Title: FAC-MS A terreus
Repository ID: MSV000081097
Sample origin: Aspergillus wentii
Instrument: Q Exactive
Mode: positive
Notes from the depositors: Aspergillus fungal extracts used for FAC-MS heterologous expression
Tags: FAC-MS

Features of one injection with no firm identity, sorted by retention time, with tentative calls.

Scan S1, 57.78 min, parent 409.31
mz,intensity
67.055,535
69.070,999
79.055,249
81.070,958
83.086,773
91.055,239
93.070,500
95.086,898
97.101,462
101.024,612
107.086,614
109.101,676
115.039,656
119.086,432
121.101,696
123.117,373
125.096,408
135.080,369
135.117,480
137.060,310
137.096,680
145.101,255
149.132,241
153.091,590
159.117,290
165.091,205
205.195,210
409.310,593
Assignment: Low-mass fragments fit 165.091 C10H13O2+, 159.117 C12H15+, 153.091 C9H13O2+, 149.132 C11H17+, 145.101 C11H13+, 137.096 C9H13O+, 137.060 C8H9O2+, 135.117 C10H15+, 135.080 C9H11O+, 125.096 C8H13O+, 123.117 C9H15+, 119.086 C9H11+, 115.039 C5H7O3+, 109.101 C8H13+, 107.086 C8H11+, 101.024 C4H5O3+, 97.101 C7H13+, 95.086 C7H11+, 93.070 C7H9+.

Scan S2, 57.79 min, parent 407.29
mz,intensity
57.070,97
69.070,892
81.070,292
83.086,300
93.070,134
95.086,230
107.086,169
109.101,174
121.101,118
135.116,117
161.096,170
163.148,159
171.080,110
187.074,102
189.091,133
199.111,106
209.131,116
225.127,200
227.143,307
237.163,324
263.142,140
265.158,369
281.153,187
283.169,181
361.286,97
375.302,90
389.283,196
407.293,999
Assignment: Low-mass fragments fit 171.080 C12H11O+, 163.148 C12H19+, 135.116 C10H15+, 109.101 C8H13+, 107.086 C8H11+, 95.086 C7H11+, 93.070 C7H9+.

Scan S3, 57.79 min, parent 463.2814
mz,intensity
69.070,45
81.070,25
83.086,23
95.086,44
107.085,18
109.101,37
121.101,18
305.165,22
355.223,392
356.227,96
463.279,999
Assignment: Low-mass fragments fit 109.101 C8H13+, 95.086 C7H11+, 83.086 C6H11+, 81.070 C6H9+.
